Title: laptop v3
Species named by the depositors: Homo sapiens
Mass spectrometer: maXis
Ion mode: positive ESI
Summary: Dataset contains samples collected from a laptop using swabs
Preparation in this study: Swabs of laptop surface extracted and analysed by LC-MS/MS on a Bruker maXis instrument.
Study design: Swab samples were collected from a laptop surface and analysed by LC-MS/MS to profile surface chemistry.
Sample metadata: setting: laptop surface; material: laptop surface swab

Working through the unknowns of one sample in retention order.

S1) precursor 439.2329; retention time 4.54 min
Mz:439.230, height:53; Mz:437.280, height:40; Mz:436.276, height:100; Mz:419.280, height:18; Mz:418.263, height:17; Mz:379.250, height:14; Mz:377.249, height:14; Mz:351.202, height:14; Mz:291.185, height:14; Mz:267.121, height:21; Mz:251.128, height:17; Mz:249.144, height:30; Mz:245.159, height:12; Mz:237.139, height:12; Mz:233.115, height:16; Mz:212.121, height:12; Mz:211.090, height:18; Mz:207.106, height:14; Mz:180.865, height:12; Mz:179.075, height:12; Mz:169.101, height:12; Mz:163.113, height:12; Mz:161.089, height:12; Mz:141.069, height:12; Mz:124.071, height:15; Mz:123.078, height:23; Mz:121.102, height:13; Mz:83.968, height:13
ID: By mass alone: 169.101 C13H13+, 141.069 C11H9+, 121.102 C9H13+. No formula scored well. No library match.

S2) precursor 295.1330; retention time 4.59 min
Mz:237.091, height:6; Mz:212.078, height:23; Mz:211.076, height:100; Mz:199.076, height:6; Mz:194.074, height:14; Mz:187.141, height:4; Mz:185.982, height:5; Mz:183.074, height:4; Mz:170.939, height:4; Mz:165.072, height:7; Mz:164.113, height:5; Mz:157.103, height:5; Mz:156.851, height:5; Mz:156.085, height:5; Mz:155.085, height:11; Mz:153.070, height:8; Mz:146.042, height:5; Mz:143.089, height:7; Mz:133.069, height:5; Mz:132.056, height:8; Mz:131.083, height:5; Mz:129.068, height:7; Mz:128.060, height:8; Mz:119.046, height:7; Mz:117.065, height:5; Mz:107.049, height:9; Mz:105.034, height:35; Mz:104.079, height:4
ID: C19H19O3+; most likely C19H18O3 as [M+H]+. No structure assigned.
Fragment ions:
  m/z 105.034 C7H5O+
  m/z 107.049 C7H7O+
  m/z 153.070 C12H9+
  m/z 155.085 C12H11+
  m/z 194.074 C14H10O+•
  m/z 199.076 C13H11O2+
  m/z 211.076 C14H11O2+
  m/z 237.091 C16H13O2+

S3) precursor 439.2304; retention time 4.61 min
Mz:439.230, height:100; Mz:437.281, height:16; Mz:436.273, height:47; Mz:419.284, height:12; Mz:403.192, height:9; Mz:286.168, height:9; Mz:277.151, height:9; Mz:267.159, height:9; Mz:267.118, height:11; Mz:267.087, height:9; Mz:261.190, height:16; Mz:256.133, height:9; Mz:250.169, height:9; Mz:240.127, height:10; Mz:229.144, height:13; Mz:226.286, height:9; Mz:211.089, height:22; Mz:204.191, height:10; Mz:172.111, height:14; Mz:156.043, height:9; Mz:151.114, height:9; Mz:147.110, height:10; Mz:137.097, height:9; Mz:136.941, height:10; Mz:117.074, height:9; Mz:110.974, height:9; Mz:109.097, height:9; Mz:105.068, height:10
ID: By mass alone: 137.097 C9H13O+. No formula scored well. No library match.

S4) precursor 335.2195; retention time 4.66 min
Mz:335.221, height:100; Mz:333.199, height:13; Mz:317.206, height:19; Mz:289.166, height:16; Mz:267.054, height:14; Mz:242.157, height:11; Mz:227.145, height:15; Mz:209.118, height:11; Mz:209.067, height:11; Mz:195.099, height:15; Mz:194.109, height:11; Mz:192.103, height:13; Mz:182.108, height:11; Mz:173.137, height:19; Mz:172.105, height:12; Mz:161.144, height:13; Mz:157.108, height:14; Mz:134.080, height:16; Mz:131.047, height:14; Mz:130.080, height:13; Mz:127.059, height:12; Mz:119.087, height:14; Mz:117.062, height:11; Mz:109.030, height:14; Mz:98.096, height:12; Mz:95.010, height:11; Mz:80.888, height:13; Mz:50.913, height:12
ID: Best ion formula, uncertain: C18H32NaO4+. A better scan would help confirm this. Some main peaks are unassigned, so the spectrum may be mixed.

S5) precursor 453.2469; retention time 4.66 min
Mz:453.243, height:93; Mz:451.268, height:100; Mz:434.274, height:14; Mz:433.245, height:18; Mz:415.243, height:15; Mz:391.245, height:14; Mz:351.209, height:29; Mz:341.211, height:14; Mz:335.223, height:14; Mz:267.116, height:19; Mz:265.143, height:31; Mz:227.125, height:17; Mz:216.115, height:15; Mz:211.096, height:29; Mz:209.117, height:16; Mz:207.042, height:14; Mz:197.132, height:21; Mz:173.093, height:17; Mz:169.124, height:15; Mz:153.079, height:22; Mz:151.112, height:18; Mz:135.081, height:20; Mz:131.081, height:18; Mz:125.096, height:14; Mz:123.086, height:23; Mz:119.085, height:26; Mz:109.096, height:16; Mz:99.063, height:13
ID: By mass alone: 135.081 C9H11O+, 131.081 C5H11N2O2+, 125.096 C8H13O+, 119.085 C9H11+. No formula scored well. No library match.

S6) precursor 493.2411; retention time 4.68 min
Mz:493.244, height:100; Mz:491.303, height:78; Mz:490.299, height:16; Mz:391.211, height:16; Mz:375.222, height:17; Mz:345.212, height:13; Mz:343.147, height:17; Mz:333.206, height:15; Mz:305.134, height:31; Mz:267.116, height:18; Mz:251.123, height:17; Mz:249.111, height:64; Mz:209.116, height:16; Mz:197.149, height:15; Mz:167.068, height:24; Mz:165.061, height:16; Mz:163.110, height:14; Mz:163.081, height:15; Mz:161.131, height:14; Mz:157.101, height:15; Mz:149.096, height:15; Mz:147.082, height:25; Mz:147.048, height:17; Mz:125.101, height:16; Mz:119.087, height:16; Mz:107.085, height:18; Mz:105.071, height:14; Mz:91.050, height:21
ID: By mass alone: 157.101 C12H13+, 107.085 C8H11+, 105.071 C8H9+. No formula scored well. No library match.

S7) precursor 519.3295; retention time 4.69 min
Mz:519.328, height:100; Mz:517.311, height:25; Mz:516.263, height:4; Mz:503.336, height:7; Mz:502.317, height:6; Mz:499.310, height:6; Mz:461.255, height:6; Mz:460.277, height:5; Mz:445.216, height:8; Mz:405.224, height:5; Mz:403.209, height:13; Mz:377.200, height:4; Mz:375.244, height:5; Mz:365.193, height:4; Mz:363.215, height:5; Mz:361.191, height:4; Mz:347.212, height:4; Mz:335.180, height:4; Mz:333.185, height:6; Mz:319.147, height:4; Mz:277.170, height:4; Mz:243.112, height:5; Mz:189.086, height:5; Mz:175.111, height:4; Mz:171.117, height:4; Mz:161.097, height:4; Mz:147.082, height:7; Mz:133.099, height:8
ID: Best ion formula, uncertain: C28H48NaO7+.

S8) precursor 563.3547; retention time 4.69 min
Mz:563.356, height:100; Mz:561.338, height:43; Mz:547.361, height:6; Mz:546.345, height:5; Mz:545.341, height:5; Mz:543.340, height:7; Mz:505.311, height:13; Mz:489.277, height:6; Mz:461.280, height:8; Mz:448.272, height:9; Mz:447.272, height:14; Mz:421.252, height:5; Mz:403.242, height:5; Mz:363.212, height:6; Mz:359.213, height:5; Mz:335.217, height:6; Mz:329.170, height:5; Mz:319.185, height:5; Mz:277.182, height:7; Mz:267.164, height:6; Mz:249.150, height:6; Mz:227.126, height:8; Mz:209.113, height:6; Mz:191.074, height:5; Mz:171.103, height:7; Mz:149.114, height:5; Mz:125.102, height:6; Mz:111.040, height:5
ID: Best ion formula, uncertain: C30H52NaO8+. A better scan would help confirm this.

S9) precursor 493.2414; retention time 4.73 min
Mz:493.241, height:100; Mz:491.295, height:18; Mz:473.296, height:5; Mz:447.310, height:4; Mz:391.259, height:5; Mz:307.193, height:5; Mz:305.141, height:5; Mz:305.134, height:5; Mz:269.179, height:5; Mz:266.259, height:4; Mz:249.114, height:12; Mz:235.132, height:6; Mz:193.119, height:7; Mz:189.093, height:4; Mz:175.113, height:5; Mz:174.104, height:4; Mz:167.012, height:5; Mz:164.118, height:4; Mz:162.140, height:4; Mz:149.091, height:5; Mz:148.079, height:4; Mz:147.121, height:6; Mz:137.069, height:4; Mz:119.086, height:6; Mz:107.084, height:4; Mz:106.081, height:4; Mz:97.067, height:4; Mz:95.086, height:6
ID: By mass alone: 119.086 C9H11+, 95.086 C7H11+. No formula scored well. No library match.

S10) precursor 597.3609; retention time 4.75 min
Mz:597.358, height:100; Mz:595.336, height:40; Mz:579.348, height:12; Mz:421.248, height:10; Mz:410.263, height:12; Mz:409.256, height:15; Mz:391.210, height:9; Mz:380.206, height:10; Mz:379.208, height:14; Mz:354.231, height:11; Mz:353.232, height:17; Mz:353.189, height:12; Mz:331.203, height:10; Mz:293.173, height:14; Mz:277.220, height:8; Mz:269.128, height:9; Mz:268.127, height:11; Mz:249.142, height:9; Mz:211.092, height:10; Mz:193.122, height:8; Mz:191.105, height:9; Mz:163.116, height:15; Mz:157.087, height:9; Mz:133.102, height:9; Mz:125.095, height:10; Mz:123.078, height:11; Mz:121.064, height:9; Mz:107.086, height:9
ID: Neutral losses: H2O to 579.348. By mass alone: 157.087 C8H13O3+, 107.086 C8H11+. No formula scored well. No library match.

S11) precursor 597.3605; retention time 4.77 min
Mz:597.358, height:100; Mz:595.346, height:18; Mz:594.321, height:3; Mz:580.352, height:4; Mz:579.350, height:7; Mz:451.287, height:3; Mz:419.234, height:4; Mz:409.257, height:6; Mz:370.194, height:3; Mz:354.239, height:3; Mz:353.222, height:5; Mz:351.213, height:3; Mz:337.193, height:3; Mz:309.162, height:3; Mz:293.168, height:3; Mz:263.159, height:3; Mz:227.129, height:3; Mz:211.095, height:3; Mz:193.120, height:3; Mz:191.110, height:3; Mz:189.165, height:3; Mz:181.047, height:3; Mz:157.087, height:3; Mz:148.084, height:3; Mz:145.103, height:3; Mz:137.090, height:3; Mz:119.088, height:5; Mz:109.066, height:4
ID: Neutral losses: H2O to 579.350. By mass alone: 157.087 C8H13O3+, 109.066 C7H9O+. No formula scored well. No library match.

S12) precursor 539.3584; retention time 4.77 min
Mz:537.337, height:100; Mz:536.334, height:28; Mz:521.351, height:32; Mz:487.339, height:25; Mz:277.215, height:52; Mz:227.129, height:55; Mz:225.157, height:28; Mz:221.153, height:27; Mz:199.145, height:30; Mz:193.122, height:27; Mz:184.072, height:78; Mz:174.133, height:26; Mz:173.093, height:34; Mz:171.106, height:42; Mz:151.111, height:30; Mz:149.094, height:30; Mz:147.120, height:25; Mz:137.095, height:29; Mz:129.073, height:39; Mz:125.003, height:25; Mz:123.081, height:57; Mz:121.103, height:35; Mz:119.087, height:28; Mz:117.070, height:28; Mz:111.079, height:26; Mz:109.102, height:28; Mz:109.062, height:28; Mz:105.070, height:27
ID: By mass alone: 123.081 C8H11O+, 117.070 C9H9+, 105.070 C8H9+. No formula scored well. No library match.

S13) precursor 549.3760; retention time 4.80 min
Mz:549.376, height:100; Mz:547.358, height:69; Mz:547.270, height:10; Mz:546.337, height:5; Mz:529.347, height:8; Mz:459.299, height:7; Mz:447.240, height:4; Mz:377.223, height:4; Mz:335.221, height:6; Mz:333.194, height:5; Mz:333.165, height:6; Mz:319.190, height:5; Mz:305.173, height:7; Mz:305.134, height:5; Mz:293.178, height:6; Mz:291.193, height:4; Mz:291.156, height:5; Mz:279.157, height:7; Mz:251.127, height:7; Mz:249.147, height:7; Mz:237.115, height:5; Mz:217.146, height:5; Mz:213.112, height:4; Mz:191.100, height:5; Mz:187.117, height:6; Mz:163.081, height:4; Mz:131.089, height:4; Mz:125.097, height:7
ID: Best ion formula, uncertain: C32H53O7+. A better scan would help confirm this.

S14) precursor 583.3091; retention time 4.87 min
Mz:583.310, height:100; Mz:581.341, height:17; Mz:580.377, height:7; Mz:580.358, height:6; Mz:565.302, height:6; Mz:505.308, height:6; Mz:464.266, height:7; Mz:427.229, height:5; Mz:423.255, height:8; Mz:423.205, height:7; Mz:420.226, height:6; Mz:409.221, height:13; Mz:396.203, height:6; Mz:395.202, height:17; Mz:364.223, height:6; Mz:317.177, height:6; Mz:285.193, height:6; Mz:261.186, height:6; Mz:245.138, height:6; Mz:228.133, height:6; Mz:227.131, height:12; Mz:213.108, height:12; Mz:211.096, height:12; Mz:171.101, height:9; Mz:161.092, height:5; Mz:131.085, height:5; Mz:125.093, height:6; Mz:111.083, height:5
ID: Best ion formula, uncertain: C28H48NaO11+. This ion alone may not settle the call.
Fragment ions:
  m/z 125.093 C6H14NaO+
  m/z 131.085 C10H11+
  m/z 171.101 C9H15O3+
  m/z 211.096 C11H15O4+
  m/z 245.138 C12H21O5+
  m/z 261.186 C17H25O2+
  m/z 317.177 C19H25O4+
  m/z 395.202 C19H32NaO7+
  m/z 423.255 C27H35O4+
  m/z 427.229 C20H36NaO8+
  m/z 565.302 C28H46NaO10+
  m/z 583.310 C28H48NaO11+ (precursor)

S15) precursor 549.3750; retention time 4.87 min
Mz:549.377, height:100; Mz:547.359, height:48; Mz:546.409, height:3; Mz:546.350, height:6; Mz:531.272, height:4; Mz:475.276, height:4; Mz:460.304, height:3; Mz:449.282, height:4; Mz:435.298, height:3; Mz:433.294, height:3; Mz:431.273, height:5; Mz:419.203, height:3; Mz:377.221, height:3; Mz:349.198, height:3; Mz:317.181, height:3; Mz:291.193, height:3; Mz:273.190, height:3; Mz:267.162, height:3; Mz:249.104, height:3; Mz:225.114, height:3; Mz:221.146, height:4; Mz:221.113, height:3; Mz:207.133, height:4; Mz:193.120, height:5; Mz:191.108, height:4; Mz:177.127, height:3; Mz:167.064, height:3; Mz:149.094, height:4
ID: Best ion formula, uncertain: C32H53O7+. A better scan would help confirm this.

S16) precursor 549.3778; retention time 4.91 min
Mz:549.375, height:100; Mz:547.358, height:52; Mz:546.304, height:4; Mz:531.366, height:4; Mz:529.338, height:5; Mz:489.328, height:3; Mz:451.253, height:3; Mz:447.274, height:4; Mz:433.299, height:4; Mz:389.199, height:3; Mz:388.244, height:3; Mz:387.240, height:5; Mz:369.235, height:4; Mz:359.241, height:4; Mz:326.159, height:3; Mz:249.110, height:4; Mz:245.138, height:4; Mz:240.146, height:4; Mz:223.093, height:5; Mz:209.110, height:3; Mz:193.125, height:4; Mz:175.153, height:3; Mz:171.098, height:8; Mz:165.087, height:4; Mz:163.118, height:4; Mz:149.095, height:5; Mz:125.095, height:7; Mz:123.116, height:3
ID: Best ion formula, uncertain: C32H53O7+.

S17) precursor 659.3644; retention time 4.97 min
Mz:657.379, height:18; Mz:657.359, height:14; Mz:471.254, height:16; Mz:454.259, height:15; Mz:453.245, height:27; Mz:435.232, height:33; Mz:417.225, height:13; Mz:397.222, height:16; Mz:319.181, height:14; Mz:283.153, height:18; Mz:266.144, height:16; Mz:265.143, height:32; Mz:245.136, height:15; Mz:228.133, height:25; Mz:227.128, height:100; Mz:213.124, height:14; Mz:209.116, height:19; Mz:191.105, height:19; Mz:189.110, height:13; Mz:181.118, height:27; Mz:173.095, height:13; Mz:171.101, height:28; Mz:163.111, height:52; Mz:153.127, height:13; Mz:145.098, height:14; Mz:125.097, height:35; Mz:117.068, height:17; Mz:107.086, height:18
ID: By mass alone: 125.097 C8H13O+, 107.086 C8H11+. No formula scored well. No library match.

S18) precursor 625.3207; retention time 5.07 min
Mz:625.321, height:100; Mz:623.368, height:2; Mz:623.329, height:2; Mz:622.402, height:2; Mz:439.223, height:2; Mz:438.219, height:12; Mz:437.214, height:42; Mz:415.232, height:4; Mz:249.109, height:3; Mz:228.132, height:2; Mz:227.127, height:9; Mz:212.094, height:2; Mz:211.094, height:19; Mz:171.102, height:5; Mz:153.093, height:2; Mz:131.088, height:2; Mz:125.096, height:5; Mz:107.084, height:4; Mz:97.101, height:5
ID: Best ion formula, uncertain: C30H50NaO12+.
Fragment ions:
  m/z 97.101 C7H13+
  m/z 107.084 C8H11+
  m/z 125.096 C8H13O+
  m/z 171.102 C9H15O3+
  m/z 211.094 C9H16NaO4+
  m/z 227.127 C12H19O4+
  m/z 249.109 C12H18NaO4+
  m/z 625.321 C30H50NaO12+ (precursor)

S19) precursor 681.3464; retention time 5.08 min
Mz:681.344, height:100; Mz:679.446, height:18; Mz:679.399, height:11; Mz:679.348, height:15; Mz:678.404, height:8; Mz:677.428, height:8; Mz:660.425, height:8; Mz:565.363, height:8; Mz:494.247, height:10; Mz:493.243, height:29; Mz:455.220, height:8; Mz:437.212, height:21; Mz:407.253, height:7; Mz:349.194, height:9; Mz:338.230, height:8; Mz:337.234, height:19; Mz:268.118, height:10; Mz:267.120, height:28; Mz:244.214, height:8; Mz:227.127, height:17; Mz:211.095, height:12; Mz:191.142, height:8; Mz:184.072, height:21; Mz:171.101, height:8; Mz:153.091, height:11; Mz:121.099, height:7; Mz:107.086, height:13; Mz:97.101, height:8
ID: By mass alone: 107.086 C8H11+, 97.101 C7H13+. No formula scored well. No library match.
